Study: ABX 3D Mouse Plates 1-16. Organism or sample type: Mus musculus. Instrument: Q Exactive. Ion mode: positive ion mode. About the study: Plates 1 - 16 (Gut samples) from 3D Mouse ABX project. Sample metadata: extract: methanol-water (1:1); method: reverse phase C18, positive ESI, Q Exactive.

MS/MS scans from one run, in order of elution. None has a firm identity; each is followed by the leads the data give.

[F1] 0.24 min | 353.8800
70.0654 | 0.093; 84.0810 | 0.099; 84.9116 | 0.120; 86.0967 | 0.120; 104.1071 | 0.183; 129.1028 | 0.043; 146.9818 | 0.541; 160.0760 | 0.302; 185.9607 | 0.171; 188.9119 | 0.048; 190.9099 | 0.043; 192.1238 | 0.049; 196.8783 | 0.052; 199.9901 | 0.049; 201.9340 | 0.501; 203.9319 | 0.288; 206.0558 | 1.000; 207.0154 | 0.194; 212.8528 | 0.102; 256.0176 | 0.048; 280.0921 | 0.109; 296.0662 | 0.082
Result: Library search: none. No formula scored well. Fragments with one fitting formula: 104.1071 C5H14NO+, 86.0967 C5H12N+, 84.0810 C5H10N+, 70.0654 C4H8N+.

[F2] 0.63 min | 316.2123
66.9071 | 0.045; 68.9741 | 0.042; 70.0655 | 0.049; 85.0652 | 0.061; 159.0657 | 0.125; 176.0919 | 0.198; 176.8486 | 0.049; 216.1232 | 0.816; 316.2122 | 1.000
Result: [M+H]+ of C16H29NO5; best candidate, uncertain: COC(=O)CCC(=O)OCCN1C(C)(C)CC(O)CC1(C)C. (p = 0.63).
Ranked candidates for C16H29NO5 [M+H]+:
COC(=O)CCC(=O)OCCN1C(C)(C)CC(O)CC1(C)C: 0.63
C=C(CC(=O)OC)OOCCN1C(C)(C)CC(O)CC1(C)C: 0.06
COC(=O)CCC(=O)OCCN1C(C)(C)CCC(O)C1(C)C: 0.03
other: 0.28
Fragment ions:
m/z 70.0655 C4H8N+
m/z 85.0652 C5H9O+
m/z 159.0657 C7H11O4+ (C9H19NO lost)
m/z 176.0919 C7H14NO4+ (C9H16O lost)
m/z 216.1232 C10H18NO4+ (C6H12O lost)
m/z 316.2122 C16H30NO5+ (precursor)

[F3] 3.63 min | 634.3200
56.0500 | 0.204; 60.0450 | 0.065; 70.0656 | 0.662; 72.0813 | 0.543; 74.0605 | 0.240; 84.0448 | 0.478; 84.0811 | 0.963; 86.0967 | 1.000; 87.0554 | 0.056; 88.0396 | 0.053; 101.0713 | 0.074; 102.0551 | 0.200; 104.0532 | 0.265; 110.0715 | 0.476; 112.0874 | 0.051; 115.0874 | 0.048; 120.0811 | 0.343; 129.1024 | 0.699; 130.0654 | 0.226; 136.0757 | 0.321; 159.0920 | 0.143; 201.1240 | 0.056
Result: Best ion formula, uncertain: C29H44N7O9+. This spectrum alone may not be enough to confirm it. (p = 0.62).
Fragment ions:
m/z 56.0500 C3H6N+
m/z 60.0450 C2H6NO+
m/z 70.0656 C4H8N+
m/z 72.0813 C4H10N+
m/z 74.0605 C3H8NO+
m/z 84.0448 C4H6NO+
m/z 84.0811 C5H10N+
m/z 86.0967 C5H12N+
m/z 87.0554 C3H7N2O+
m/z 88.0396 C3H6NO2+
m/z 101.0713 C4H9N2O+
m/z 102.0551 C4H8NO2+
m/z 110.0715 C5H8N3+
m/z 112.0874 C5H10N3+
m/z 115.0874 C5H11N2O+
m/z 120.0811 C8H10N+
m/z 129.1024 C6H13N2O+
m/z 130.0654 C9H8N+
m/z 136.0757 C8H10NO+
m/z 159.0920 C10H11N2+
m/z 201.1240 C9H17N2O3+

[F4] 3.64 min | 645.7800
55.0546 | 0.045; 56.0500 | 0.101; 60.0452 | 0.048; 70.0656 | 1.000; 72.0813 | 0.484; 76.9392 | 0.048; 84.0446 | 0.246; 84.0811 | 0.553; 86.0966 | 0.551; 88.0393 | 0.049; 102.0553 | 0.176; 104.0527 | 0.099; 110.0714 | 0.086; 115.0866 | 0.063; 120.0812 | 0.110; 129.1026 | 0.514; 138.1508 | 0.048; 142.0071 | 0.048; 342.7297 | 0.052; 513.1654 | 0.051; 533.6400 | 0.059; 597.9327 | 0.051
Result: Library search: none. No formula scored well. Fragments with one fitting formula: 129.1026 C6H13N2O+, 120.0812 C8H10N+, 115.0866 C5H11N2O+, 110.0714 C5H8N3+, 102.0553 C4H8NO2+, 86.0966 C5H12N+, 84.0811 C5H10N+, 84.0446 C4H6NO+, 72.0813 C4H10N+, 70.0656 C4H8N+, 56.0500 C3H6N+.

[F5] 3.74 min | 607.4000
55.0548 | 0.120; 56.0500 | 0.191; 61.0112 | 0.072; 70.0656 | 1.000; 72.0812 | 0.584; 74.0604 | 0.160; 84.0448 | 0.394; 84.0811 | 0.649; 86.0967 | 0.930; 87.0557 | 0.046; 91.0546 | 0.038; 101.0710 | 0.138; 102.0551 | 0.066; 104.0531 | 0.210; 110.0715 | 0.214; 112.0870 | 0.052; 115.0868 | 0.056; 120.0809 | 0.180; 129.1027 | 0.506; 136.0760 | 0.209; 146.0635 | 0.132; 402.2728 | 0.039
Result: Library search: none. No formula scored well. Fragments with one fitting formula: 136.0760 C8H10NO+, 129.1027 C6H13N2O+, 120.0809 C8H10N+, 115.0868 C5H11N2O+, 112.0870 C5H10N3+, 110.0715 C5H8N3+, 102.0551 C4H8NO2+, 101.0710 C4H9N2O+, 86.0967 C5H12N+, 84.0811 C5H10N+, 84.0448 C4H6NO+, 74.0604 C3H8NO+, 72.0812 C4H10N+, 70.0656 C4H8N+, 56.0500 C3H6N+, 55.0548 C4H7+.

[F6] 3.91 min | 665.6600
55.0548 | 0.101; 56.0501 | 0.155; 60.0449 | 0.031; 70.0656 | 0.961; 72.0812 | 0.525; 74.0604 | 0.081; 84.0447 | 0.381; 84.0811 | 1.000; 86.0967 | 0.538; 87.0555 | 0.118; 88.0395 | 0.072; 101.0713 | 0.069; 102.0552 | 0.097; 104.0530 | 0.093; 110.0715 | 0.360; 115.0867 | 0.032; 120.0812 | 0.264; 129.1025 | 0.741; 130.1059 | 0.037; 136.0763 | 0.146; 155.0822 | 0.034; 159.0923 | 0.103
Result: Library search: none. No formula scored well. Fragments with one fitting formula: 159.0923 C10H11N2+, 136.0763 C8H10NO+, 129.1025 C6H13N2O+, 120.0812 C8H10N+, 110.0715 C5H8N3+, 102.0552 C4H8NO2+, 101.0713 C4H9N2O+, 88.0395 C3H6NO2+, 87.0555 C3H7N2O+, 86.0967 C5H12N+, 84.0811 C5H10N+, 84.0447 C4H6NO+, 74.0604 C3H8NO+, 72.0812 C4H10N+, 70.0656 C4H8N+, 56.0501 C3H6N+, 55.0548 C4H7+.

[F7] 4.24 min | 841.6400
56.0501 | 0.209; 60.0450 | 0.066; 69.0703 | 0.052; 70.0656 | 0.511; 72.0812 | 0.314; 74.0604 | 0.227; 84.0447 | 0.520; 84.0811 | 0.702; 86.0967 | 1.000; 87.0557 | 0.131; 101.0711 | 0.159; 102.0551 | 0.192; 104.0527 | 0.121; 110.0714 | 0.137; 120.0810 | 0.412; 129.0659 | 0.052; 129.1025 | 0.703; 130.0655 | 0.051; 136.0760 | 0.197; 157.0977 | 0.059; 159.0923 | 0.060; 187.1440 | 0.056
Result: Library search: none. No formula scored well. Fragments with one fitting formula: 159.0923 C10H11N2+, 157.0977 C7H13N2O2+, 136.0760 C8H10NO+, 130.0655 C9H8N+, 129.1025 C6H13N2O+, 129.0659 C5H9N2O2+, 120.0810 C8H10N+, 110.0714 C5H8N3+, 102.0551 C4H8NO2+, 101.0711 C4H9N2O+, 87.0557 C3H7N2O+, 86.0967 C5H12N+, 84.0811 C5H10N+, 84.0447 C4H6NO+, 74.0604 C3H8NO+, 72.0812 C4H10N+, 70.0656 C4H8N+, 69.0703 C5H9+, 60.0450 C2H6NO+, 56.0501 C3H6N+.

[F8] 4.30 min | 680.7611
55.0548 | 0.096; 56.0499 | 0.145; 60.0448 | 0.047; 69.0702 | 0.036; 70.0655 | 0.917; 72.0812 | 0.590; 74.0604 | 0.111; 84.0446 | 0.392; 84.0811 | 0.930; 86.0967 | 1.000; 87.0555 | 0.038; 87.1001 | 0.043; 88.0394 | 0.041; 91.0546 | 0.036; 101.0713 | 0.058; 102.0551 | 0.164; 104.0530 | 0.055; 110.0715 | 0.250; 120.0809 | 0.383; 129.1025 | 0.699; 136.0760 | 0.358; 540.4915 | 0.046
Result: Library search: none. No formula scored well. Fragments with one fitting formula: 136.0760 C8H10NO+, 129.1025 C6H13N2O+, 120.0809 C8H10N+, 110.0715 C5H8N3+, 102.0551 C4H8NO2+, 101.0713 C4H9N2O+, 86.0967 C5H12N+, 84.0811 C5H10N+, 84.0446 C4H6NO+, 74.0604 C3H8NO+, 72.0812 C4H10N+, 70.0655 C4H8N+, 56.0499 C3H6N+, 55.0548 C4H7+.

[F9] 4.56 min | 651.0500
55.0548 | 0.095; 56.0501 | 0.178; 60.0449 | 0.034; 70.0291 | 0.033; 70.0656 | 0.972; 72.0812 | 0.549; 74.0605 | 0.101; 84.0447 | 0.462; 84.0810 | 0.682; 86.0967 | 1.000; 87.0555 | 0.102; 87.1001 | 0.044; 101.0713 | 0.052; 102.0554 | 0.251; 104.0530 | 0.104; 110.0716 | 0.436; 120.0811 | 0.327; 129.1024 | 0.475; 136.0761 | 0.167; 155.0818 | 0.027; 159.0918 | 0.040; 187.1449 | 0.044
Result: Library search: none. No formula scored well. Fragments with one fitting formula: 136.0761 C8H10NO+, 129.1024 C6H13N2O+, 120.0811 C8H10N+, 110.0716 C5H8N3+, 102.0554 C4H8NO2+, 101.0713 C4H9N2O+, 87.0555 C3H7N2O+, 86.0967 C5H12N+, 84.0810 C5H10N+, 84.0447 C4H6NO+, 74.0605 C3H8NO+, 72.0812 C4H10N+, 70.0656 C4H8N+, 56.0501 C3H6N+, 55.0548 C4H7+.

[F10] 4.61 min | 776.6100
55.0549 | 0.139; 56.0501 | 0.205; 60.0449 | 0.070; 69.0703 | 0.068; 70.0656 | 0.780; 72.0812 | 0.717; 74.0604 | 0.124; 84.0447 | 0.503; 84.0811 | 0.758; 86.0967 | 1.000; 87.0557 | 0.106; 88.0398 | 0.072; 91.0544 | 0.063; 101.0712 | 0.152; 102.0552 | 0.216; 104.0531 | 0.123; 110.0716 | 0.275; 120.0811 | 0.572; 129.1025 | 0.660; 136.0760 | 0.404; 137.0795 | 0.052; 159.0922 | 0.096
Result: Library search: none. No formula scored well. Fragments with one fitting formula: 159.0922 C10H11N2+, 136.0760 C8H10NO+, 129.1025 C6H13N2O+, 120.0811 C8H10N+, 110.0716 C5H8N3+, 102.0552 C4H8NO2+, 101.0712 C4H9N2O+, 91.0544 C7H7+, 88.0398 C3H6NO2+, 87.0557 C3H7N2O+, 86.0967 C5H12N+, 84.0811 C5H10N+, 84.0447 C4H6NO+, 74.0604 C3H8NO+, 72.0812 C4H10N+, 70.0656 C4H8N+, 69.0703 C5H9+, 60.0449 C2H6NO+, 56.0501 C3H6N+, 55.0549 C4H7+.

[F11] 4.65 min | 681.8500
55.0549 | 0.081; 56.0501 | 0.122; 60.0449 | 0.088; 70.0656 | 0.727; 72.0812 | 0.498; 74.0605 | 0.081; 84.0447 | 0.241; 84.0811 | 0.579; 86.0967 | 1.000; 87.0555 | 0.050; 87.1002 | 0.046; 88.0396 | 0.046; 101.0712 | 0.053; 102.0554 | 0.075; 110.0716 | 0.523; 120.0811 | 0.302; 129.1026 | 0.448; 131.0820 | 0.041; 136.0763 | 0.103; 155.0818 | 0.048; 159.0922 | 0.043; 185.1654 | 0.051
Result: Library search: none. No formula scored well. Fragments with one fitting formula: 136.0763 C8H10NO+, 129.1026 C6H13N2O+, 120.0811 C8H10N+, 110.0716 C5H8N3+, 102.0554 C4H8NO2+, 101.0712 C4H9N2O+, 87.0555 C3H7N2O+, 86.0967 C5H12N+, 84.0811 C5H10N+, 84.0447 C4H6NO+, 74.0605 C3H8NO+, 72.0812 C4H10N+, 70.0656 C4H8N+, 60.0449 C2H6NO+, 56.0501 C3H6N+, 55.0549 C4H7+.

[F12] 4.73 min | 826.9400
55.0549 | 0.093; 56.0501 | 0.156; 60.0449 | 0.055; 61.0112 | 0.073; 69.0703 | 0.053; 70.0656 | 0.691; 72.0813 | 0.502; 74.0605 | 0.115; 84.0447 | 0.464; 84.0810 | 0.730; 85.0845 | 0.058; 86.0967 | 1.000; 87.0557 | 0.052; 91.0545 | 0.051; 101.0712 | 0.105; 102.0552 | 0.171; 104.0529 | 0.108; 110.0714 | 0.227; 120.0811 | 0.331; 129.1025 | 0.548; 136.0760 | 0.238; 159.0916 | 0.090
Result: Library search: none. No formula scored well. Fragments with one fitting formula: 159.0916 C10H11N2+, 136.0760 C8H10NO+, 129.1025 C6H13N2O+, 120.0811 C8H10N+, 110.0714 C5H8N3+, 102.0552 C4H8NO2+, 101.0712 C4H9N2O+, 91.0545 C7H7+, 87.0557 C3H7N2O+, 86.0967 C5H12N+, 84.0810 C5H10N+, 84.0447 C4H6NO+, 74.0605 C3H8NO+, 72.0813 C4H10N+, 70.0656 C4H8N+, 69.0703 C5H9+, 60.0449 C2H6NO+, 56.0501 C3H6N+, 55.0549 C4H7+.

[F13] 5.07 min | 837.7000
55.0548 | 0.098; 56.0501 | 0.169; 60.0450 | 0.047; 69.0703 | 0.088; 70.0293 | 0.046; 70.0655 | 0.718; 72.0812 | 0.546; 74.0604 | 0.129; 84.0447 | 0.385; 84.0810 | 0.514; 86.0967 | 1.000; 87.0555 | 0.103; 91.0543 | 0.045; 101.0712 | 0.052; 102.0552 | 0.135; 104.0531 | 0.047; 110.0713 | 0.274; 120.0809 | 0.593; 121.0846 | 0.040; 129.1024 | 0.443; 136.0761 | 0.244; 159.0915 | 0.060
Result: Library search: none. No formula scored well. Fragments with one fitting formula: 159.0915 C10H11N2+, 136.0761 C8H10NO+, 129.1024 C6H13N2O+, 120.0809 C8H10N+, 110.0713 C5H8N3+, 102.0552 C4H8NO2+, 101.0712 C4H9N2O+, 87.0555 C3H7N2O+, 86.0967 C5H12N+, 84.0810 C5H10N+, 84.0447 C4H6NO+, 74.0604 C3H8NO+, 72.0812 C4H10N+, 70.0655 C4H8N+, 69.0703 C5H9+, 56.0501 C3H6N+, 55.0548 C4H7+.

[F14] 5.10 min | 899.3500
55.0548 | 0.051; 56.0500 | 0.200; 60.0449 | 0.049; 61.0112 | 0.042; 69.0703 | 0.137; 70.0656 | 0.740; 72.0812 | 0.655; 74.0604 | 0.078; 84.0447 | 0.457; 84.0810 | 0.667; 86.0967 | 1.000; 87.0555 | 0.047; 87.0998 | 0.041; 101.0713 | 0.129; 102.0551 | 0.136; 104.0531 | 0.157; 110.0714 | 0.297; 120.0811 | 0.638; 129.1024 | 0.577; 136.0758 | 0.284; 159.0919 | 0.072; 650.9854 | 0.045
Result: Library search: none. No formula scored well. Fragments with one fitting formula: 159.0919 C10H11N2+, 136.0758 C8H10NO+, 129.1024 C6H13N2O+, 120.0811 C8H10N+, 110.0714 C5H8N3+, 102.0551 C4H8NO2+, 101.0713 C4H9N2O+, 86.0967 C5H12N+, 84.0810 C5H10N+, 84.0447 C4H6NO+, 74.0604 C3H8NO+, 72.0812 C4H10N+, 70.0656 C4H8N+, 69.0703 C5H9+, 56.0500 C3H6N+, 55.0548 C4H7+.

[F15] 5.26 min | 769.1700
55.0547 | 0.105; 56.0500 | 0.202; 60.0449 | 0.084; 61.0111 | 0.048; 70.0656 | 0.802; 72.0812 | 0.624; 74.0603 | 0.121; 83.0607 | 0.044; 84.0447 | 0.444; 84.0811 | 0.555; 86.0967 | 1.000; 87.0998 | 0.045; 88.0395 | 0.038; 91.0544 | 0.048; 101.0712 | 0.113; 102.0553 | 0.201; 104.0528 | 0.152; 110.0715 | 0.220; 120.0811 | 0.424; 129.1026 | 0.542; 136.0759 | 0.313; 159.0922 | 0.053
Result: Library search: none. No formula scored well. Fragments with one fitting formula: 159.0922 C10H11N2+, 136.0759 C8H10NO+, 129.1026 C6H13N2O+, 120.0811 C8H10N+, 110.0715 C5H8N3+, 102.0553 C4H8NO2+, 101.0712 C4H9N2O+, 86.0967 C5H12N+, 84.0811 C5H10N+, 84.0447 C4H6NO+, 74.0603 C3H8NO+, 72.0812 C4H10N+, 70.0656 C4H8N+, 60.0449 C2H6NO+, 56.0500 C3H6N+, 55.0547 C4H7+.

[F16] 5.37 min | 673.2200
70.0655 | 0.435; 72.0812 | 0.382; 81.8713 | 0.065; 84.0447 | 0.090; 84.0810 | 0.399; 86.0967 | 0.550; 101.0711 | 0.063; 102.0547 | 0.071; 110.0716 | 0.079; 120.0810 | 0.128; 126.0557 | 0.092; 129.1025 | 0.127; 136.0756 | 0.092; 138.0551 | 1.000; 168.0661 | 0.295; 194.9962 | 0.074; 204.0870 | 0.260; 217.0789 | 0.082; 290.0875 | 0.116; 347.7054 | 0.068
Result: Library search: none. Candidate ion formulas, none certain: C27H37N4O16+ 0.29. Fragments with one fitting formula: 168.0661 C8H10NO3+, 138.0551 C7H8NO2+, 129.1025 C6H13N2O+, 126.0557 C6H8NO2+, 120.0810 C8H10N+, 110.0716 C5H8N3+, 102.0547 C4H8NO2+, 101.0711 C4H9N2O+, 86.0967 C5H12N+, 84.0810 C5H10N+, 84.0447 C4H6NO+, 72.0812 C4H10N+, 70.0655 C4H8N+.

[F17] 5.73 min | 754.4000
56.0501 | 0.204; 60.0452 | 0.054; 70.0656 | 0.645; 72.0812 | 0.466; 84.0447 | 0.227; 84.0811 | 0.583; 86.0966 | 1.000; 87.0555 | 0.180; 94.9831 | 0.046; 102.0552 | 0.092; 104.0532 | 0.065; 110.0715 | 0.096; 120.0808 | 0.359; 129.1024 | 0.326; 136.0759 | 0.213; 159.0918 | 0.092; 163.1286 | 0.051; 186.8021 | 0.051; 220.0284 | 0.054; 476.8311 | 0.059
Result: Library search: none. No formula scored well. Fragments with one fitting formula: 159.0918 C10H11N2+, 136.0759 C8H10NO+, 129.1024 C6H13N2O+, 120.0808 C8H10N+, 110.0715 C5H8N3+, 102.0552 C4H8NO2+, 87.0555 C3H7N2O+, 86.0966 C5H12N+, 84.0811 C5H10N+, 84.0447 C4H6NO+, 72.0812 C4H10N+, 70.0656 C4H8N+, 56.0501 C3H6N+.

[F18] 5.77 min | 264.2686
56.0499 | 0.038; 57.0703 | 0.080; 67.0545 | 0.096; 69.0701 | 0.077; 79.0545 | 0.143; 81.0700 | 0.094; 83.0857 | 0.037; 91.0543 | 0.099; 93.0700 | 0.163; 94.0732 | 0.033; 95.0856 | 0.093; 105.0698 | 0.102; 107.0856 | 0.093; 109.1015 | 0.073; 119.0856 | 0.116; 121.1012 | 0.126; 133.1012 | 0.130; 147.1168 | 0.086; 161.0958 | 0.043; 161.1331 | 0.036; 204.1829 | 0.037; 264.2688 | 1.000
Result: Best ion formula, uncertain: C18H34N+. May be an in-source fragment. (p = 0.85).
Fragment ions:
m/z 56.0499 C3H6N+
m/z 57.0703 C4H9+
m/z 67.0545 C5H7+ (C13H27N lost)
m/z 69.0701 C5H9+ (C13H25N lost)
m/z 79.0545 C6H7+ (C12H27N lost)
m/z 81.0700 C6H9+ (C12H25N lost)
m/z 83.0857 C6H11+ (C12H23N lost)
m/z 91.0543 C7H7+ (C11H27N lost)
m/z 93.0700 C7H9+ (C11H25N lost)
m/z 95.0856 C7H11+ (C11H23N lost)
m/z 105.0698 C8H9+ (C10H25N lost)
m/z 107.0856 C8H11+ (C10H23N lost)
m/z 109.1015 C8H13+ (C10H21N lost)
m/z 119.0856 C9H11+ (C9H23N lost)
m/z 121.1012 C9H13+ (C9H21N lost)
m/z 133.1012 C10H13+ (C8H21N lost)
m/z 264.2688 C18H34N+ (precursor)

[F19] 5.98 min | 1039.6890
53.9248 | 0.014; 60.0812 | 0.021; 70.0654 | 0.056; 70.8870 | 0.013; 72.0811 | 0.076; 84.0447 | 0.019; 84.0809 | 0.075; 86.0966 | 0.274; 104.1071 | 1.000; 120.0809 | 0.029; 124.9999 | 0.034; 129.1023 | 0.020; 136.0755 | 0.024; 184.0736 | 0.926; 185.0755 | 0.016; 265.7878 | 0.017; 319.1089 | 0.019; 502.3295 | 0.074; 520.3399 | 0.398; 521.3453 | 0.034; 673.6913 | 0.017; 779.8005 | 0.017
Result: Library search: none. No formula scored well. Fragments with one fitting formula: 104.1071 C5H14NO+, 86.0966 C5H12N+, 84.0809 C5H10N+, 72.0811 C4H10N+, 70.0654 C4H8N+.
